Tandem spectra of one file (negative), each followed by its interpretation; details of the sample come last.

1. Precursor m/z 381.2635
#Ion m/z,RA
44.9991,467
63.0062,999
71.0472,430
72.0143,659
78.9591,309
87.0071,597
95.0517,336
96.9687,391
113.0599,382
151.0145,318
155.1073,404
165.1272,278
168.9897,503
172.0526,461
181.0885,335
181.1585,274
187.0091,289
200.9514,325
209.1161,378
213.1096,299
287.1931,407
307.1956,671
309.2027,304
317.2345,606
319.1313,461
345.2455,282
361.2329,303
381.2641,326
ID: Best ion formula, uncertain: C22H37O5-. Much of the strong signal is not assigned to this ion. The spectrum may be mixed. Eluted at 1.0 min. Collision energy 20.

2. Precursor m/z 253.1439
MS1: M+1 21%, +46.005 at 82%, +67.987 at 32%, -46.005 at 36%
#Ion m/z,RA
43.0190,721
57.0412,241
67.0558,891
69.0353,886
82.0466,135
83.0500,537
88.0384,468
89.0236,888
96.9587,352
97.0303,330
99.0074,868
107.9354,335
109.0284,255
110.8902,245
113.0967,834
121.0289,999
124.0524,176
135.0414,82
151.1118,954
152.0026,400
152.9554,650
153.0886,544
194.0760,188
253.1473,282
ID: Best ion formula, uncertain: C14H21O4-. Eluted at 0.9 min. Collision energy 20.
Fragment ions: m/z 151.1118 C10H15O-; m/z 121.0289 C7H5O2-; m/z 113.0967 C7H13O-; m/z 109.0284 C6H5O2-; m/z 99.0074 C4H3O3-; m/z 97.0303 C5H5O2-; m/z 89.0236 C3H5O3-; m/z 83.0500 C5H7O-; m/z 69.0353 C4H5O-; m/z 67.0558 C5H7-; m/z 43.0190 C2H3O-

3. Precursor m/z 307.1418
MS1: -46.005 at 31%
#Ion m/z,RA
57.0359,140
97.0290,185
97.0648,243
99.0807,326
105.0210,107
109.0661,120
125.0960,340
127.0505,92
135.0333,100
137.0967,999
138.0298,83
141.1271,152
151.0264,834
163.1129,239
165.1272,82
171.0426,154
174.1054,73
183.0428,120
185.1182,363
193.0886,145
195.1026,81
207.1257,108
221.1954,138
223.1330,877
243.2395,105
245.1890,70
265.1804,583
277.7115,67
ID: Fragments with one fitting formula: 57.0359 C3H5O-. Tentative formulas, best first: C14H19N4O4- (score 0.17, explains 86%). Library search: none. Eluted at 0.9 min. Collision energy 20.

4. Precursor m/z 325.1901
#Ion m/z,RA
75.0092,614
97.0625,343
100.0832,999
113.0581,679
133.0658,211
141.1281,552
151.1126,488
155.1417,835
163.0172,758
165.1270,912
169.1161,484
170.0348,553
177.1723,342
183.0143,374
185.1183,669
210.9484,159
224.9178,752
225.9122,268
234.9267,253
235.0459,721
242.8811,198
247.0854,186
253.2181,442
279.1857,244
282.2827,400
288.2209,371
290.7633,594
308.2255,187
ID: Mass differences fit CH2O2 to 279.1857. Fragments with one fitting formula: 75.0092 C2H3O3-. No formula scored well. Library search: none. Eluted at 1.0 min. Collision energy 20.

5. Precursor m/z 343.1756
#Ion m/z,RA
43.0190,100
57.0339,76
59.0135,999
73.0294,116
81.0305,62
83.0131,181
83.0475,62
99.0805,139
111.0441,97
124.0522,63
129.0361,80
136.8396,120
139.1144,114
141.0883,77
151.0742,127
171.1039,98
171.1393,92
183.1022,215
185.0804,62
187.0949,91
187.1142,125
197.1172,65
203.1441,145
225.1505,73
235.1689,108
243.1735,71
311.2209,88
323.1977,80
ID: Best ion formula, uncertain: C17H27O7-. The spectrum may be mixed. Eluted at 0.9 min. Collision energy 20.
Fragment ions: m/z 235.1689 C15H23O2-; m/z 225.1505 C13H21O3-; m/z 203.1441 C14H19O-; m/z 197.1172 C11H17O3-; m/z 187.1142 C13H15O-; m/z 185.0804 C9H13O4-; m/z 183.1022 C10H15O3-; m/z 171.1393 C10H19O2-; m/z 171.1039 C9H15O3-; m/z 139.1144 C9H15O-; m/z 129.0361 C9H5O-; m/z 111.0441 C6H7O2-; m/z 99.0805 C6H11O-; m/z 83.0131 C4H3O2-; m/z 73.0294 C3H5O2-; m/z 59.0135 C2H3O2-; m/z 57.0339 C3H5O-; m/z 43.0190 C2H3O-

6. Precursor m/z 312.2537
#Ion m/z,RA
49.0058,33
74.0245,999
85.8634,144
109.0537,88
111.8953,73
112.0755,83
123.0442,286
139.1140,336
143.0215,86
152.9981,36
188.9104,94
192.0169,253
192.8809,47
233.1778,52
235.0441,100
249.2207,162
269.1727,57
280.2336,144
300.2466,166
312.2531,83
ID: Tentatively N-palmitoylglycine, CCCCCCCCCCCCCCCC(=O)NCC(=O)O or a related isomer (C18H35NO3, [M-H]-). Eluted at 2.1 min. Collision energy 20.
Ranked candidates for C18H35NO3 [M-H]-: 0.43 N-palmitoylglycine, CCCCCCCCCCCCCCCC(=O)NCC(=O)O; 0.03 10-(octylamino)-10-oxodecanoic acid, CCCCCCCCNC(=O)CCCCCCCCC(=O)O; 0.54 not listed
Fragment ions: m/z 312.2531 precursor; m/z 249.2207 C17H29O- loss of CH5NO2; m/z 139.1140 C9H15O-; m/z 123.0442 C7H7O2-; m/z 112.0755 C6H10NO-; m/z 74.0245 C2H4NO2-

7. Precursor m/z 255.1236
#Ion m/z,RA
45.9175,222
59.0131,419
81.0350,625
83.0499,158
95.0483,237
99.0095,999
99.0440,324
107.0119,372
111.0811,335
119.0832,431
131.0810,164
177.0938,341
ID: Fragments with one fitting formula: 131.0810 C5H11N2O2-, 99.0095 C4H3O3-, 59.0131 C2H3O2-. No formula scored well. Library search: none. The spectrum may be mixed. Eluted at 0.9 min. Collision energy 20.

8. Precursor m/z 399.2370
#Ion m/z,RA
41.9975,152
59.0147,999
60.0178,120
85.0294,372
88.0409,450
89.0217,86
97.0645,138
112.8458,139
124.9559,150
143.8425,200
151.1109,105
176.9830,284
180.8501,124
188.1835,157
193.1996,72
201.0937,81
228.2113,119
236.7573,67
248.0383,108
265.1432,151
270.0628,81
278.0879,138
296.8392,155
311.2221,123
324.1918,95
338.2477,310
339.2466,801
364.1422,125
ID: Fragments with one fitting formula: 88.0409 C3H6NO2-, 59.0147 C2H3O2-. No formula scored well. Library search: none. The spectrum may be mixed. Eluted at 1.0 min. Collision energy 20.

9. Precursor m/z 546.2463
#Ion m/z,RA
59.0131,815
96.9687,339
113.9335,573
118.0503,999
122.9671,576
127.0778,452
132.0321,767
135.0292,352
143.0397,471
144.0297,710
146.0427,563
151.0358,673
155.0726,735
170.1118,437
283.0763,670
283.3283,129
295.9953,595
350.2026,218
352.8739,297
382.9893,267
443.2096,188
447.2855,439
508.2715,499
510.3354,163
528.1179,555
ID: Fragments with one fitting formula: 127.0778 C7H11O2-, 118.0503 C4H8NO3-, 59.0131 C2H3O2-. No formula scored well. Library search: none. Eluted at 0.9 min. Collision energy 20.

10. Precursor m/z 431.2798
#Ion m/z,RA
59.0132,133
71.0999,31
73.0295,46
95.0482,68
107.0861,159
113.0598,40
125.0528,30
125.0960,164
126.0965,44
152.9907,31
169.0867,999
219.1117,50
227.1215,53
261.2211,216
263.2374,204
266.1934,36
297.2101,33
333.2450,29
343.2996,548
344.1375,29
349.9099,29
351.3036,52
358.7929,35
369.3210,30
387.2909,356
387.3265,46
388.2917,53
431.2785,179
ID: Best ion formula, uncertain: C26H39O5-. The spectrum may be mixed. Eluted at 1.8 min. Collision energy 20.
Fragment ions: m/z 431.2785 precursor; m/z 387.2909 C25H39O3- loss of CO2; m/z 343.2996 C24H39O- loss of C2O4; m/z 263.2374 C18H31O-; m/z 261.2211 C18H29O-; m/z 169.0867 C9H13O3-; m/z 125.0960 C8H13O-; m/z 113.0598 C6H9O2-; m/z 107.0861 C8H11-; m/z 95.0482 C6H7O-; m/z 73.0295 C3H5O2-; m/z 59.0132 C2H3O2-

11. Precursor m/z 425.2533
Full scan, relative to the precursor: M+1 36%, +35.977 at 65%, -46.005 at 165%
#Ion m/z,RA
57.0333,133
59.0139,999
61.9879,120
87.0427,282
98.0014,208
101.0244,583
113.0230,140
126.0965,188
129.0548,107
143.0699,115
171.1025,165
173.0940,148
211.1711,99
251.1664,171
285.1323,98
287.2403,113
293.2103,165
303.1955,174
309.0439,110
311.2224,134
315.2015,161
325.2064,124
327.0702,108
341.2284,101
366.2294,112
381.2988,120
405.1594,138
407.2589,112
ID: Mass differences fit C5H8O4 to 293.2103. Fragments with one fitting formula: 59.0139 C2H3O2-, 57.0333 C3H5O-. No formula scored well. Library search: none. Eluted at 1.0 min. Collision energy 20.

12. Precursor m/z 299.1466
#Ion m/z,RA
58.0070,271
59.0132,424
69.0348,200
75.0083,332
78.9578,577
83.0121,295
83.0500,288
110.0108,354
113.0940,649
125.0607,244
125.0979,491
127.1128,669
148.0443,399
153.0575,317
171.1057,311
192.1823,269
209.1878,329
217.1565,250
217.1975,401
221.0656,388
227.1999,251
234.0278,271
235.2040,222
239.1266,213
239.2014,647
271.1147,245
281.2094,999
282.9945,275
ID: Fragments with one fitting formula: 75.0083 C2H3O3-, 59.0132 C2H3O2-. No formula scored well. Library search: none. The spectrum may be mixed. Eluted at 0.9 min. Collision energy 20.

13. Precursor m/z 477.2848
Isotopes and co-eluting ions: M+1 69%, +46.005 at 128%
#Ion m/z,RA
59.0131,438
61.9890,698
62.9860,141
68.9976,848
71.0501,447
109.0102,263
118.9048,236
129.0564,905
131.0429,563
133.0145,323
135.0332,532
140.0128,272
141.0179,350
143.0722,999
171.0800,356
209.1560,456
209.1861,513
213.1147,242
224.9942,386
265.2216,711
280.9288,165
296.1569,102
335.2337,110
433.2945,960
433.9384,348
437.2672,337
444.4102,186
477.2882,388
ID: Mass differences fit CO2 to 433.2945. Fragments with one fitting formula: 59.0131 C2H3O2-. No formula scored well. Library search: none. Eluted at 1.0 min. Collision energy 20.

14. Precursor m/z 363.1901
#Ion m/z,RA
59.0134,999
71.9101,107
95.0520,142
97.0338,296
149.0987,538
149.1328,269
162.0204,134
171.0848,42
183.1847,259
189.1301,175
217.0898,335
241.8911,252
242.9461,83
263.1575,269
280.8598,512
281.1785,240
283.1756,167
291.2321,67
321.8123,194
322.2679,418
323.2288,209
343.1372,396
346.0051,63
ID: Fragments with one fitting formula: 95.0520 C6H7O-, 59.0134 C2H3O2-. No formula scored well. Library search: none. Eluted at 1.0 min. Collision energy 20.

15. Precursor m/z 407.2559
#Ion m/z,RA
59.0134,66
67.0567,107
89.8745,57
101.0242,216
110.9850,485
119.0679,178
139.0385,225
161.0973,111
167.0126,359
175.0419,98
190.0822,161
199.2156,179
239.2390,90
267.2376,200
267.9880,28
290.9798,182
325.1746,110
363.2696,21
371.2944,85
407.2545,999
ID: Fragments with one fitting formula: 67.0567 C5H7-, 59.0134 C2H3O2-. No formula scored well. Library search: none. Eluted at 2.8 min. Collision energy 20.

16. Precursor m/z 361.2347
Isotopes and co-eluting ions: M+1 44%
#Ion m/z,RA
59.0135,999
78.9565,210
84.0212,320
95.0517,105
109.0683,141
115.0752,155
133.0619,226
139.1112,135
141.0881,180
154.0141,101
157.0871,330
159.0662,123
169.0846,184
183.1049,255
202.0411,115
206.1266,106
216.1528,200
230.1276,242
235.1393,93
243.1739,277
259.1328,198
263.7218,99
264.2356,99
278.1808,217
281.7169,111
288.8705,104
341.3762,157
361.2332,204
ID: Best ion formula, uncertain: C20H34NaO4-. Another ion of the same compound would help confirm this. Eluted at 1.0 min. Collision energy 20.
Fragment ions: m/z 361.2332 precursor; m/z 259.1328 C14H20NaO3-; m/z 169.0846 C7H14NaO3-; m/z 159.0662 C7H11O4-; m/z 157.0871 C8H13O3-; m/z 141.0881 C6H14NaO2-; m/z 133.0619 C7H10NaO-; m/z 115.0752 C6H11O2-; m/z 95.0517 C6H7O-; m/z 59.0135 C2H3O2-

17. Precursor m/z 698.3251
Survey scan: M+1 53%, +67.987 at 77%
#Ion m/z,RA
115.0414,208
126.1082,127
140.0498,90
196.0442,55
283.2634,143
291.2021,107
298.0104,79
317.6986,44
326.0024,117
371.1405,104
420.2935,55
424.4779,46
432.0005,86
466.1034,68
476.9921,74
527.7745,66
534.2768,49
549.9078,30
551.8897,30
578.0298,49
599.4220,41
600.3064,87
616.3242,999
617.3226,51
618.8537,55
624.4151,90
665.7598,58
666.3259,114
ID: Tentative formulas, best first: C30H52NO17- (score 0.46, explains 71%). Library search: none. Eluted at 2.8 min. Collision energy 20.

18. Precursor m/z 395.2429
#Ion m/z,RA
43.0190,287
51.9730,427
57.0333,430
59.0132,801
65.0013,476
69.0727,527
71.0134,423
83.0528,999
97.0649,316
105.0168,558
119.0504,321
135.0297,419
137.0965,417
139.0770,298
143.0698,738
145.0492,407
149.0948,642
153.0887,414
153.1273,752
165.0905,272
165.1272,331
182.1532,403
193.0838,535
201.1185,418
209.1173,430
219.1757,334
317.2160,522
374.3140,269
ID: Best ion formula, uncertain: C22H35O6-. The spectrum may be mixed. Eluted at 0.9 min. Collision energy 20.
Fragment ions: m/z 219.1757 C15H23O-; m/z 209.1173 C12H17O3-; m/z 165.1272 C11H17O-; m/z 165.0905 C10H13O2-; m/z 153.1273 C10H17O-; m/z 145.0492 C6H9O4-; m/z 143.0698 C7H11O3-; m/z 139.0770 C8H11O2-; m/z 137.0965 C9H13O-; m/z 135.0297 C4H7O5-; m/z 119.0504 C8H7O-; m/z 97.0649 C6H9O-; m/z 71.0134 C3H3O2-; m/z 69.0727 C5H9-; m/z 65.0013 C4HO-; m/z 59.0132 C2H3O2-; m/z 57.0333 C3H5O-; m/z 43.0190 C2H3O-

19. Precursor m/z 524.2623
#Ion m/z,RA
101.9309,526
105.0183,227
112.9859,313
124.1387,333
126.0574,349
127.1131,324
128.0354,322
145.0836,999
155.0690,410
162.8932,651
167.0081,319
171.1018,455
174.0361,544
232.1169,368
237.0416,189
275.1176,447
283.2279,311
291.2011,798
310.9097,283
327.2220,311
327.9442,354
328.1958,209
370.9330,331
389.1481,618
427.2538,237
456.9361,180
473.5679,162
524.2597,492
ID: Fragments with one fitting formula: 126.0574 C6H8NO2-, 105.0183 C3H5O4-. No formula scored well. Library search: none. Eluted at 0.9 min. Collision energy 20.

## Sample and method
Study organism: Mesocricetus auratus
MS platform: Agilent 6545 QTOF
This injection: material: Brain; chromatography: Reversed phase; Agilent InfinityLab Poroshell 120 EC-C18 (100 x 3mm,2.7um)
Study: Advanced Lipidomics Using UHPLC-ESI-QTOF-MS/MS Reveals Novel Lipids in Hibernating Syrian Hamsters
